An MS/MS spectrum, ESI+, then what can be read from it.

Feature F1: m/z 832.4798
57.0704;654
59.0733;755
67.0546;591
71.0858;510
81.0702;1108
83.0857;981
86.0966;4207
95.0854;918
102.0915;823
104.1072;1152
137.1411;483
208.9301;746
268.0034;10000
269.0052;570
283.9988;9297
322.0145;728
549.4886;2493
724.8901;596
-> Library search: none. No formula scored well. RT = 11.0 min

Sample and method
Instrument: Q Exactive
Run type: blank
Dataset: ABX 3D Mouse Plates 22-28
Tags: 3DMouse
